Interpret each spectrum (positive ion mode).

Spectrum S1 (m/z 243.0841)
(95.0855 56) <C7H11+ (loss of C8H4OS)>;(114.0551 100);(123.0806 133) <C8H11O+ (loss of C7H4S)>;(151.0755 135);(169.1013 63) <C13H13+ (loss of C2H2OS)>;(183.1168 76) <C14H15+ (loss of COS)>;(197.1327 76);(198.1489 52);(201.1277 75);(211.0576 103) <C14H11S+ (loss of CH4O)>;(225.1280 148);(226.0813 999) <C15H14S+•>;(226.1428 64);(243.0840 759) <C15H15OS+ (precursor)>
Interpretation: Likely formula C15H14OS ([M+H]+, ion C15H15OS+). Eluted at 9.3 min.
Structure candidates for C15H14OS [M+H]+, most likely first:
9,9-dimethylthioxanthene 10-oxide, CC1(C)c2ccccc2S(=O)c2ccccc21 10%
2,7-dimethyl-9H-thioxanthene 10-oxide, Cc1ccc2c(c1)Cc1cc(C)ccc1S2=O 7%
2-ethyl-8-methyldibenzothiophene 5-oxide, CCc1ccc2c(c1)-c1cc(C)ccc1S2=O 4%
1,2-dimethyl-9H-thioxanthene 10-oxide, Cc1ccc2c(c1C)Cc1ccccc1S2=O 4%
other 75%

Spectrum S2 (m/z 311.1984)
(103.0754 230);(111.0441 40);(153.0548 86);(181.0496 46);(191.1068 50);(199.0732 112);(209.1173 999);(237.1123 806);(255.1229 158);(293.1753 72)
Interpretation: Low-mass fragments fit 153.0548 C8H9O3+, 103.0754 C5H11O2+. No confident formula. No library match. Eluted at 9.4 min.

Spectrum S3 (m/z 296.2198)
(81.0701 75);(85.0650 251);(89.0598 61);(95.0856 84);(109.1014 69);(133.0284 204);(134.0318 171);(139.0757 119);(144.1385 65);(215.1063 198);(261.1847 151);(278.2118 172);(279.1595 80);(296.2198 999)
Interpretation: Low-mass fragments fit 144.1385 C8H18NO+, 95.0856 C7H11+, 89.0598 C4H9O2+, 85.0650 C5H9O+, 81.0701 C6H9+. Commonly read as 89.0598 (polyethylene glycol unit), though other structures fit. No confident formula. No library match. Eluted at 9.5 min.

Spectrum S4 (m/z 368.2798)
(85.1015 598) <C6H13+>;(89.0600 757);(95.0855 544) <C7H11+>;(98.9844 645);(107.0857 515) <C8H11+>;(133.0862 601);(133.1015 407) <C10H13+>;(145.1015 393) <C11H13+>;(167.1071 357) <C10H15O2+>;(239.1499 506);(319.1901 371);(332.2210 508);(333.2060 999);(350.2843 534)
Interpretation: Ion formula probably C21H38NO4+. Eluted at 9.5 min.

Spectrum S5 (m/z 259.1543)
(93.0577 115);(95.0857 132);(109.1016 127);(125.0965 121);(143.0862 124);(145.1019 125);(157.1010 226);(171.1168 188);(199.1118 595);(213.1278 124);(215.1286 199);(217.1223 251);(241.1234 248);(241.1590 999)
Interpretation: Ion formula probably C13H23O5+. The call may need more than this one scan. Eluted at 9.6 min.

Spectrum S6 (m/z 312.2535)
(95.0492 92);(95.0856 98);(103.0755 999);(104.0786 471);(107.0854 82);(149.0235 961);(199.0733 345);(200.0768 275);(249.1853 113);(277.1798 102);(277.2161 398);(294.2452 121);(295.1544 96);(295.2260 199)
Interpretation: Composition C18H34NO3+; not identified further. Eluted at 9.3 min.

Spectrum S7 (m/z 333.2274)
(81.0700 74) <C6H9+>;(93.0701 86) <C7H9+>;(95.0859 83) <C7H11+>;(97.1014 95) <C7H13+>;(98.9843 643);(107.0855 119) <C8H11+>;(109.1014 100) <C8H13+>;(125.0960 104) <C8H13O+>;(176.9892 86);(199.1329 139) <C11H19O3+ (loss of C6H14O3)>;(215.1280 999) <C11H19O4+ (loss of C6H14O2)>;(259.1540 246) <C13H23O5+ (loss of C4H10O)>;(297.1838 87);(315.1918 99)
Interpretation: Likely formula C17H32O6 ([M+H]+, ion C17H33O6+). Eluted at 9.5 min.

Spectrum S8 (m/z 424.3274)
(81.0700 163) <C6H9+>;(85.0652 44) <C5H9O+>;(97.0649 125) <C6H9O+>;(99.0806 375) <C6H11O+>;(101.0962 103) <C6H13O+>;(115.0755 412) <C6H11O2+>;(117.0910 214) <C6H13O2+>;(157.1226 999) <C9H17O2+>;(169.1589 120) <C11H21O+>;(175.1335 90) <C9H19O3+>;(198.1488 48) <C11H20NO2+>;(215.1644 80) <C12H23O3+>;(283.2284 47);(407.2989 145)
Interpretation: Tentatively C=CCOCC(C)OCC(C)OCC(C)OCC(C)OCC(C)OCC(C)O or a related isomer (C21H42O7, [M+NH4]+). Class: Organooxygen compounds. Eluted at 9.3 min.
Structure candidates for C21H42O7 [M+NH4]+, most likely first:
C=CCOCC(C)OCC(C)OCC(C)OCC(C)OCC(C)OCC(C)O 41%
other 59%

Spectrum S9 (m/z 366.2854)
(85.0651 166) <C5H9O+>;(89.0598 261) <C4H9O2+>;(95.0855 191) <C7H11+>;(109.1012 247) <C8H13+>;(119.0857 172) <C9H11+>;(121.1013 161) <C9H13+>;(151.0966 160) <C6H15O4+>;(154.1228 199) <C9H16NO+>;(199.1329 999) <C11H19O3+ (loss of C7H21NO3)>;(213.1482 510);(285.1839 234);(313.1810 198);(331.1912 382);(349.2023 204)
Interpretation: Ion formula probably C18H40NO6+. The call may need more than this one scan. Eluted at 9.4 min.

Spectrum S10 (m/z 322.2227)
(83.0493 53) <C5H7O+>;(89.0598 186) <C4H9O2+>;(111.0442 278) <C6H7O2+>;(115.0755 189) <C6H11O2+>;(129.0547 127) <C6H9O3+ (loss of C9H23NO3)>;(143.0704 197) <C7H11O3+ (loss of C8H21NO3)>;(145.1224 211) <C8H17O2+ (loss of C7H15NO4)>;(155.0704 263) <C8H11O3+ (loss of C7H21NO3)>;(161.0810 205) <C7H13O4+ (loss of C8H19NO2)>;(163.1330 129) <C8H19O3+ (loss of C7H13NO3)>;(187.0966 999);(217.1073 62)
Interpretation: Composition C15H32NO6+; not identified further. Eluted at 9.4 min.

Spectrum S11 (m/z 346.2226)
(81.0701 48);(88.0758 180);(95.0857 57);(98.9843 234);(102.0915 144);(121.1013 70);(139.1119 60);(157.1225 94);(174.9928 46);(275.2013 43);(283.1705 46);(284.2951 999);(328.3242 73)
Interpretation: Composition C17H32NO6+; not identified further. A better scan would help confirm this. Eluted at 9.5 min.

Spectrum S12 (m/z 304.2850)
(88.0758 64) <C4H10NO+>;(95.0857 40) <C7H11+>;(109.1014 42) <C8H13+ (loss of C9H25NO3)>;(118.0867 32) <C5H12NO2+ (loss of C12H26O)>;(122.0814 70) <C4H12NO3+ (loss of C13H26)>;(127.1120 41) <C8H15O+ (loss of C9H23NO2)>;(226.1807 60);(227.1838 220);(256.2638 399) <C16H34NO+ (loss of CH4O2)>;(259.2104 36);(260.1955 35);(286.2536 37);(287.1683 75);(304.2858 999) <C17H38NO3+ (precursor)>
Interpretation: Tentatively N,N-bis(2-hydroxyethyl)tridecan-1-amine oxide, CCCCCCCCCCCCC[N+]([O-])(CCO)CCO or a related isomer (C17H37NO3, [M+H]+). Class: Organonitrogen compounds. A better scan would help confirm this. Eluted at 9.2 min.
Structure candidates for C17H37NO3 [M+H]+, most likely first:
N,N-bis(2-hydroxyethyl)tridecan-1-amine oxide, CCCCCCCCCCCCC[N+]([O-])(CCO)CCO 54%
other 46%

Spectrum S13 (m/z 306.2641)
(81.0700 45) <C6H9+>;(83.0858 50) <C6H11+>;(145.1225 999) <C8H17O2+ (loss of C8H19NO2)>;(199.1325 43);(213.1489 63);(271.1708 50);(278.1541 55);(288.2020 49);(289.1837 159);(289.2360 67)
Interpretation: Ion formula probably C16H36NO4+. A better scan would help confirm this. Eluted at 9.5 min.

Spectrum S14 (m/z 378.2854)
(81.0700 425) <C6H9+>;(93.0699 421) <C7H9+>;(95.0855 459) <C7H11+>;(97.0646 400) <C6H9O+>;(99.0441 999) <C5H7O2+>;(105.0699 289) <C8H9+>;(109.0648 289) <C7H9O+>;(109.1014 384) <C8H13+>;(121.1011 354) <C9H13+>;(133.1011 326) <C10H13+>;(135.0803 265) <C9H11O+>;(153.0906 315) <C9H13O2+>;(315.1964 311);(361.2016 263)
Interpretation: Ion formula probably C19H40NO6+. This ion alone may not settle the call. Eluted at 9.5 min.

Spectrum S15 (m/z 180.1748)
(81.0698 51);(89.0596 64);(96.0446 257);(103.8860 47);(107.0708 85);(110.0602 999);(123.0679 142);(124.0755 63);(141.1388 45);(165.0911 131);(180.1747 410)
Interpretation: Composition C12H22N+; not identified further. A better scan would help confirm this. Eluted at 9.2 min.

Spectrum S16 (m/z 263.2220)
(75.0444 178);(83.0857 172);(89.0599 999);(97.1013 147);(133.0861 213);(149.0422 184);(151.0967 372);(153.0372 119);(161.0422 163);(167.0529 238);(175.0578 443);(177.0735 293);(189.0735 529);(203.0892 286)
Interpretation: Likely formula C14H30O4 ([M+H]+, ion C14H31O4+). Eluted at 9.6 min.

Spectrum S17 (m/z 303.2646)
(163.1483 73) <C12H19+ (loss of C4H16N2O3)>;(173.1325 42);(180.1747 101);(181.1588 51);(199.1118 44);(208.1697 47) <C13H22NO+ (loss of C3H13NO2)>;(226.1805 999) <C13H24NO2+ (loss of C3H11NO)>;(258.2067 205) <C14H28NO3+ (loss of C2H7N)>;(259.1907 112)
Interpretation: Ion formula probably C16H35N2O3+. Eluted at 9.2 min.

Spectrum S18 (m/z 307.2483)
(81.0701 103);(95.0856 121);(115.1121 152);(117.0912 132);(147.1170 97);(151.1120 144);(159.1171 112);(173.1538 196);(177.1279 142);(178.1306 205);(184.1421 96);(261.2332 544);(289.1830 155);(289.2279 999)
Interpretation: Ion formula probably C16H35O5+. A better scan would help confirm this. Eluted at 9.3 min.

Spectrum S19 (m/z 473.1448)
(105.0336 98) <C7H5O+>;(149.0234 699) <C8H5O3+>;(163.0758 383) <C10H11O2+>;(164.0789 237);(175.0393 90) <C10H7O3+>;(193.0497 570) <C10H9O4+>;(275.1491 75);(276.1530 100);(281.1035 214);(341.0667 136) <C18H13O7+ (loss of C6H12O3)>;(359.0774 86) <C18H15O8+ (loss of C6H10O2)>;(385.0930 349) <C20H17O8+ (loss of C4H8O2)>;(429.1190 498) <C22H21O9+ (loss of C2H4O)>;(473.1458 999) <C24H25O10+ (precursor)>
Interpretation: Tentatively O=C1OCCOCCOC(=O)c2ccc(cc2)C(=O)OCCOCCOC(=O)c2ccc1cc2 or a related isomer (C24H24O10, [M+H]+). Class: Carboxylic acids and derivatives. Eluted at 9.3 min.
Structure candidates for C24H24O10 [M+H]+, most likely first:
O=C1OCCOCCOC(=O)c2ccc(cc2)C(=O)OCCOCCOC(=O)c2ccc1cc2 26%
O=C1OCCOCCOC(=O)c2ccccc2C(=O)OCCOCCOC(=O)c2ccccc21 6%
other 68%

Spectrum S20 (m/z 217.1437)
(79.0546 75) <C6H7+ (loss of C5H14O4)>;(80.9481 163);(83.0857 186) <C6H11+ (loss of C5H10O4)>;(97.1013 760) <C7H13+ (loss of C4H8O4)>;(107.0856 310) <C8H11+ (loss of C3H10O4)>;(111.0442 211) <C6H7O2+ (loss of C5H14O2)>;(125.0962 999) <C8H13O+ (loss of C3H8O3)>;(135.0805 234) <C9H11O+ (loss of C2H10O3)>;(153.0911 230) <C9H13O2+ (loss of C2H8O2)>;(155.0704 336) <C8H11O3+ (loss of C3H10O)>;(157.1015 103);(157.1222 95) <C9H17O2+ (loss of C2H4O2)>;(173.0810 266) <C8H13O4+ (loss of C3H8)>;(203.1279 608) <C10H19O4+ (loss of CH2)>
Interpretation: [M+H]+ of C11H20O4; best candidate, uncertain: Dimethyl azelate, COC(=O)CCCCCCCC(=O)OC. Class: Fatty Acyls. Eluted at 9.4 min.
Structure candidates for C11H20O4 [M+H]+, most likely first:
Dimethyl azelate, COC(=O)CCCCCCCC(=O)OC 69%
10-Methoxy-10-oxodecanoic acid, COC(=O)CCCCCCCCC(=O)O 4%
other 27%

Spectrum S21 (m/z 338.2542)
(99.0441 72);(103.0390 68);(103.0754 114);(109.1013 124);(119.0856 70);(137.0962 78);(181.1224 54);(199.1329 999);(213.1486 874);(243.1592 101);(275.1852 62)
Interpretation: Likely formula C16H32O6 ([M+NH4]+, ion C16H36NO6+). Some main peaks are unassigned, so the spectrum may be mixed. Eluted at 9.3 min.

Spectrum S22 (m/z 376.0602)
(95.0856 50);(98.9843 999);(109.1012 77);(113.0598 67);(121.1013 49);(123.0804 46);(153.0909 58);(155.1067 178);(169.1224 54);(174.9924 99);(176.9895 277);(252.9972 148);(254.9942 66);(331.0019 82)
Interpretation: Low-mass fragments fit 169.1224 C10H17O2+, 155.1067 C9H15O2+, 113.0598 C6H9O2+, 109.1012 C8H13+. No confident formula. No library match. Eluted at 9.5 min.

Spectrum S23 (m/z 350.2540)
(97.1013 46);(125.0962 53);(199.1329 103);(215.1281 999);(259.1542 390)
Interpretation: Composition C17H36NO6+; not identified further. Some main peaks are unassigned, so the spectrum may be mixed. Eluted at 9.5 min.

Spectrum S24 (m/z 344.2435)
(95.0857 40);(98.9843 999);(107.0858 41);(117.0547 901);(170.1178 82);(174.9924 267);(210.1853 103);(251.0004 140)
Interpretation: Ion formula probably C18H34NO5+. A better scan would help confirm this. Some main peaks are unassigned, so the spectrum may be mixed. Eluted at 9.4 min.

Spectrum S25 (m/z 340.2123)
(95.0856 925) <C7H11+>;(109.1013 465) <C8H13+>;(113.0962 619) <C7H13O+>;(121.1013 444) <C9H13+>;(141.0912 273) <C8H13O2+ (loss of C10H17NO3)>;(149.0237 999) <C8H5O3+ (loss of C10H25NO2)>;(181.1225 396) <C11H17O2+ (loss of C7H13NO3)>;(186.1490 314) <C10H20NO2+ (loss of C8H10O3)>;(199.1323 335) <C11H19O3+ (loss of C7H11NO2)>;(200.1362 441);(201.1384 753);(215.1546 587);(287.2001 406);(305.2118 410)
Interpretation: Ion formula probably C18H30NO5+. Eluted at 9.3 min.

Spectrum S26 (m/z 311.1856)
(103.0755 256) <C5H11O2+>;(153.0548 76) <C8H9O3+ (loss of C9H18O2)>;(181.0496 45) <C9H9O4+ (loss of C8H18O)>;(199.0732 127);(209.1174 999) <C12H17O3+ (loss of C5H10O2)>;(237.1124 933) <C13H17O4+ (loss of C4H10O)>;(255.1229 193) <C13H19O5+ (loss of C4H8)>;(293.1754 102) <C17H25O4+ (loss of H2O)>;(311.1833 73) <C17H27O5+ (precursor)>
Interpretation: Likely formula C17H26O5 ([M+H]+, ion C17H27O5+). Eluted at 9.4 min.

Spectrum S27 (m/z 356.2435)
(93.0700 395) <C7H9+>;(103.0754 239) <C5H11O2+>;(111.0805 238) <C7H11O+>;(117.0547 278) <C5H9O3+>;(151.1122 274) <C10H15O+>;(153.0907 402) <C9H13O2+>;(165.0914 279) <C10H13O2+ (loss of C9H21NO3)>;(183.1014 228) <C10H15O3+ (loss of C9H19NO2)>;(199.0735 195);(209.1170 516) <C12H17O3+ (loss of C7H17NO2)>;(237.1121 575);(255.1224 253) <C13H19O5+ (loss of C6H15N)>;(311.1811 274);(315.1099 999)
Interpretation: Ion formula probably C19H34NO5+. A better scan would help confirm this. Eluted at 9.4 min.

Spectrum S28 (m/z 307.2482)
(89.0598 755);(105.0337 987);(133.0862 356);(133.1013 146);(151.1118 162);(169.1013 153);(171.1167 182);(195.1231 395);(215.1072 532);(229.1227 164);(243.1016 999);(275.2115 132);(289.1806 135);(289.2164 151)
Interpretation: Likely formula C16H34O5 ([M+H]+, ion C16H35O5+). Eluted at 9.6 min.

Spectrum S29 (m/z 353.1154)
(103.0755 999) <C5H11O2+>;(251.0469 196) <C12H12O4P+ (loss of C5H10O2)>
Interpretation: Likely formula C17H21O6P ([M+H]+, ion C17H22O6P+). Class: Organic phosphoric acids and derivatives. Eluted at 9.3 min.
Structure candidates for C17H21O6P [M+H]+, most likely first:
COCCOCCOP(=O)(Oc1ccccc1)Oc1ccccc1 (in silico) 18%
other 82%

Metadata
Source given for the study: environmental samples
Acquired on: Q Exactive
Sample: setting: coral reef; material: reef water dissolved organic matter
Dataset: Moorea2021 Diel PearlJam Recharge
